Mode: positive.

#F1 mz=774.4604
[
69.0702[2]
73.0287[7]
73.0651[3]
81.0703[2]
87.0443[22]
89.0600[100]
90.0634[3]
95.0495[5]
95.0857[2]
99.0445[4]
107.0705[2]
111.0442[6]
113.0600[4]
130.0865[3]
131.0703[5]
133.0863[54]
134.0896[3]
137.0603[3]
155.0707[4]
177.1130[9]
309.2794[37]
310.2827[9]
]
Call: Fragments with one fitting formula: 89.0600 C4H9O2+, 87.0443 C4H7O2+, 73.0287 C3H5O2+. Often a marker: 89.0600 (polyethylene glycol unit); isomers are possible. No confident formula. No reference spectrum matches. The spectrum may be mixed. It comes off at 214 s. Energy setting: 27.5.

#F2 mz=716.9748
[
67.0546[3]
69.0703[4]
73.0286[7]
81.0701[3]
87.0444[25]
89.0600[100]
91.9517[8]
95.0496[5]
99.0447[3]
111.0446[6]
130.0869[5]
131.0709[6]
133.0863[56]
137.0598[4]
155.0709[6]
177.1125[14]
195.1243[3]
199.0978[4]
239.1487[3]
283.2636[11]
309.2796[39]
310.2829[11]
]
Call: Fragments with one fitting formula: 89.0600 C4H9O2+, 87.0444 C4H7O2+, 73.0286 C3H5O2+. Often a marker: 89.0600 (polyethylene glycol unit); isomers are possible. No confident formula. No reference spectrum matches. The spectrum may be mixed. It comes off at 218 s. Energy setting: 27.5.

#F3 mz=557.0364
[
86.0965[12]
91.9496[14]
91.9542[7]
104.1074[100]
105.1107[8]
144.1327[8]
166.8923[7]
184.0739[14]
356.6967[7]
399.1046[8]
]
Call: Fragments with one fitting formula: 104.1074 C5H14NO+, 86.0965 C5H12N+. Often a marker: 104.1074 (choline); isomers are possible. No confident formula. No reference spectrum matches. It comes off at 223 s. Energy setting: 27.5.

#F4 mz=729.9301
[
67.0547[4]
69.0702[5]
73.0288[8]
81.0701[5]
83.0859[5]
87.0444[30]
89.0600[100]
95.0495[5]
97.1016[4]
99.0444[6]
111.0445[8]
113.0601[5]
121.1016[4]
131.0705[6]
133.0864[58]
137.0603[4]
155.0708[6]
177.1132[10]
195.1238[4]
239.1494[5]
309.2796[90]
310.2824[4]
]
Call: Fragments with one fitting formula: 89.0600 C4H9O2+, 87.0444 C4H7O2+, 83.0859 C6H11+, 81.0701 C6H9+, 73.0288 C3H5O2+. Often a marker: 89.0600 (polyethylene glycol unit); isomers are possible. No confident formula. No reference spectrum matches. The spectrum may be mixed. It comes off at 223 s. Energy setting: 27.5.

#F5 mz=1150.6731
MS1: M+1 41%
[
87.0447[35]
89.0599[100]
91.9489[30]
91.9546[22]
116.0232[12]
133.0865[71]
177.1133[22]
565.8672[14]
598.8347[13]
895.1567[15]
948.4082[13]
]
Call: Fragments with one fitting formula: 89.0599 C4H9O2+, 87.0447 C4H7O2+. Often a marker: 89.0599 (polyethylene glycol unit); isomers are possible. No confident formula. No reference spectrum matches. It comes off at 225 s. Energy setting: 27.5.

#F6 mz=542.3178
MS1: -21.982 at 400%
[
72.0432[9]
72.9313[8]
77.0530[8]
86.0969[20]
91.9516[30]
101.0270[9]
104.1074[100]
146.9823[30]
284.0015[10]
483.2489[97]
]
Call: Ion C26H50NNaO7P+, likely [M+Na]+ of C26H50NO7P; structure open. Likely class: Glycerophospholipids. Confidence 0.95. It comes off at 226 s. Energy setting: 27.5.
Fragment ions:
483.2489 = C23H41NaO7P+ (C3H9N lost)
146.9823 = C2H5NaO4P+
104.1074 = C5H14NO+
86.0969 = C5H12N+

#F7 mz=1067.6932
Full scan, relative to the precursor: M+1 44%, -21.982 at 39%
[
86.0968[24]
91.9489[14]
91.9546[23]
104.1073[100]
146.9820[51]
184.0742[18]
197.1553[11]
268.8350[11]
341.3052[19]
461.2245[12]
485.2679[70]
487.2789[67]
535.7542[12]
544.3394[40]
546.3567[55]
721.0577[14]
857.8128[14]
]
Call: Fragments with one fitting formula: 104.1073 C5H14NO+, 86.0968 C5H12N+. Often a marker: 104.1073 (choline); isomers are possible. No confident formula. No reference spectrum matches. It comes off at 228 s. Energy setting: 27.5.

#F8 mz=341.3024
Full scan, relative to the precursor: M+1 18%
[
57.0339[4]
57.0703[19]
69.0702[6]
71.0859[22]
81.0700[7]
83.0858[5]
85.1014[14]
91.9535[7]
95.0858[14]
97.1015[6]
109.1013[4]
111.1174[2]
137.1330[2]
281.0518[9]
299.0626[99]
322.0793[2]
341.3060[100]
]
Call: Ion formula C21H41O3+; adduct and structure open. It comes off at 228 s. Energy setting: 27.5.

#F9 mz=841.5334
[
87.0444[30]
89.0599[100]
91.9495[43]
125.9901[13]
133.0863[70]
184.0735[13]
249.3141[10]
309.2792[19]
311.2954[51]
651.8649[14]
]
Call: Fragments with one fitting formula: 89.0599 C4H9O2+, 87.0444 C4H7O2+. Often a marker: 89.0599 (polyethylene glycol unit); isomers are possible. No confident formula. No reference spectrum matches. The spectrum may be mixed. It comes off at 231 s. Energy setting: 27.5.

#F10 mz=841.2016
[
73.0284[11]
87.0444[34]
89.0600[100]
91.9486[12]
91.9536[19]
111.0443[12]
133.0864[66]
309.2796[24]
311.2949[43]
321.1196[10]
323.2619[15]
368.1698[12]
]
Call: Fragments with one fitting formula: 89.0600 C4H9O2+, 87.0444 C4H7O2+, 73.0284 C3H5O2+. Often a marker: 89.0600 (polyethylene glycol unit); isomers are possible. No confident formula. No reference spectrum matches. The spectrum may be mixed. It comes off at 231 s. Energy setting: 27.5.

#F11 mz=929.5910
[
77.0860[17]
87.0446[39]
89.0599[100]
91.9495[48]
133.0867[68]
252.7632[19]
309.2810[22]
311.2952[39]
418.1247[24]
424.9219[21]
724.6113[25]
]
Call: A weak lead: LPA 20:1, C23H45O7P, [2M+H]+. This ion alone may not settle the call. Confidence 0.59. It comes off at 234 s. Energy setting: 27.5.
Fragment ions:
311.2952 = C20H39O2+
309.2810 = C20H37O2+
133.0867 = C6H13O3+
89.0599 = C4H9O2+
87.0446 = C4H7O2+

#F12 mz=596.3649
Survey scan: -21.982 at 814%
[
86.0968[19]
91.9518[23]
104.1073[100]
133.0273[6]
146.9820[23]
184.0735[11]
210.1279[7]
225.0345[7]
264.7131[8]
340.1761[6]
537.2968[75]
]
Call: A weak lead: LPC 22:3, C30H56NO7P, [M+Na]+. Confidence 0.67. It comes off at 234 s. Energy setting: 27.5.
Fragment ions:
537.2968 = C27H47NaO7P+ (C3H9N lost)
210.1279 = C15H16N+
146.9820 = C2H5NaO4P+
133.0273 = C6H6NaO2+
104.1073 = C5H14NO+
86.0968 = C5H12N+

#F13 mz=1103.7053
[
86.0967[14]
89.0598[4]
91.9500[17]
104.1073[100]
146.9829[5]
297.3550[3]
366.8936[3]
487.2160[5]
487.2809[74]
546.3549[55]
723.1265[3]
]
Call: Fragments with one fitting formula: 104.1073 C5H14NO+, 86.0967 C5H12N+. Often a marker: 104.1073 (choline); isomers are possible. No confident formula. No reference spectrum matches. It comes off at 242 s. Energy setting: 27.5.

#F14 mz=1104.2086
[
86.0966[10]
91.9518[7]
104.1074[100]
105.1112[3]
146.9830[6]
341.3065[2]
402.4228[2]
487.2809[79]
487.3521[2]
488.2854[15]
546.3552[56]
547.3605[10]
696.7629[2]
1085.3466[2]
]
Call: Fragments with one fitting formula: 104.1074 C5H14NO+, 86.0966 C5H12N+. Often a marker: 104.1074 (choline); isomers are possible. No confident formula. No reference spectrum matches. The spectrum may be mixed. It comes off at 245 s. Energy setting: 27.5.

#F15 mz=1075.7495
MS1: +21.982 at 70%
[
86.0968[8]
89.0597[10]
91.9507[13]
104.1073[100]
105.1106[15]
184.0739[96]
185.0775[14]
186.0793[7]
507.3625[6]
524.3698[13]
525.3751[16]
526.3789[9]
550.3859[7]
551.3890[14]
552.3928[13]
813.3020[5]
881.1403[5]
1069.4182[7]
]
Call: Fragments with one fitting formula: 104.1073 C5H14NO+, 89.0597 C4H9O2+, 86.0968 C5H12N+. Often a marker: 104.1073 (choline); isomers are possible. No confident formula. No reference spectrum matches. It comes off at 247 s. Energy setting: 27.5.

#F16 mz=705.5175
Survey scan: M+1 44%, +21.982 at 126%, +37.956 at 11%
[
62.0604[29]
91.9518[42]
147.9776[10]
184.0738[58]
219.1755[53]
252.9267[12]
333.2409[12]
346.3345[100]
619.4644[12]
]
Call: Fragments with one fitting formula: 62.0604 C2H8NO+. Formula candidates: C37H74N2O8P+, score 0.20. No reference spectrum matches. It comes off at 281 s. Energy setting: 27.5.

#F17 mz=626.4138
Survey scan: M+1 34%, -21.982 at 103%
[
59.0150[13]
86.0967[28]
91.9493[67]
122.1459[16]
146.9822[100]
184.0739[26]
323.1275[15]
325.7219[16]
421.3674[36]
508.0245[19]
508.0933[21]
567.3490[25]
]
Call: Best ion formula, uncertain: C32H62NNaO7P+. This ion alone may not settle the call. Confidence 0.65. It comes off at 288 s. Energy setting: 27.5.
Fragment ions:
146.9822 = C2H5NaO4P+
86.0967 = C5H12N+

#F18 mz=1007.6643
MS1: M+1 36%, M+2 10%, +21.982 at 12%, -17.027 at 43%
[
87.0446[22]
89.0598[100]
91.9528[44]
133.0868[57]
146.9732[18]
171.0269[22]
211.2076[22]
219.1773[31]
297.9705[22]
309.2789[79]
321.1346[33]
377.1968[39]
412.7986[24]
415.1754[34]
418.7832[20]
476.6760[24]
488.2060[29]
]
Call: Fragments with one fitting formula: 89.0598 C4H9O2+, 87.0446 C4H7O2+. Often a marker: 89.0598 (polyethylene glycol unit); isomers are possible. No confident formula. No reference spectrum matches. It comes off at 302 s. Energy setting: 27.5.

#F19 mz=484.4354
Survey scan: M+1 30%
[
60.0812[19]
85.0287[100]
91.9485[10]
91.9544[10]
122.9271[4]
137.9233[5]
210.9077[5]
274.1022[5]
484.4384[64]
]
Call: Ion formula C29H58NO4+; adduct and structure open. Likely class: Fatty Acyls. This scan alone may not settle the call. Confidence 0.95. It comes off at 335 s. Energy setting: 27.5.
Fragment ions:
484.4384 = C29H58NO4+ (precursor)
85.0287 = C4H5O2+
60.0812 = C3H10N+

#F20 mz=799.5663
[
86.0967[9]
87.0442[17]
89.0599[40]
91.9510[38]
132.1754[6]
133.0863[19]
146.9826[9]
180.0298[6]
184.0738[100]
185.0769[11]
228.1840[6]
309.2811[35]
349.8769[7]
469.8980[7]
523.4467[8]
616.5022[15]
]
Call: Likely the lipid PC 36:4;O (C44H80NO9P, [M+H]+). The selected precursor is its M+1 isotope peak. Confidence 0.80. The spectrum may be mixed. It comes off at 345 s. Energy setting: 27.5.

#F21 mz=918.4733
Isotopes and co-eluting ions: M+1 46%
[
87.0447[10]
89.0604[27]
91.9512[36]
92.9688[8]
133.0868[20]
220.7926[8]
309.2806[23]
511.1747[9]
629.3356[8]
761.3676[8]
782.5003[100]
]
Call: Fragments with one fitting formula: 89.0604 C4H9O2+, 87.0447 C4H7O2+. Often a marker: 89.0604 (polyethylene glycol unit); isomers are possible. No confident formula. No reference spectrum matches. It comes off at 351 s. Energy setting: 27.5.

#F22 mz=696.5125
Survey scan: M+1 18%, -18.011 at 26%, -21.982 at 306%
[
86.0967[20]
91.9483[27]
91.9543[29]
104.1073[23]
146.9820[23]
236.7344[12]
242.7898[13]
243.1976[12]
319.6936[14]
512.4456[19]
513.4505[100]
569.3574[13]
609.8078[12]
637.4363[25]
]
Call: Ion formula C37H73N2NaO6P+; adduct and structure open. The selected precursor is its M+1 isotope peak. It comes off at 353 s. Energy setting: 27.5.

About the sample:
Mass spectrometer: Thermo Q Exactive Orbitrap
Sample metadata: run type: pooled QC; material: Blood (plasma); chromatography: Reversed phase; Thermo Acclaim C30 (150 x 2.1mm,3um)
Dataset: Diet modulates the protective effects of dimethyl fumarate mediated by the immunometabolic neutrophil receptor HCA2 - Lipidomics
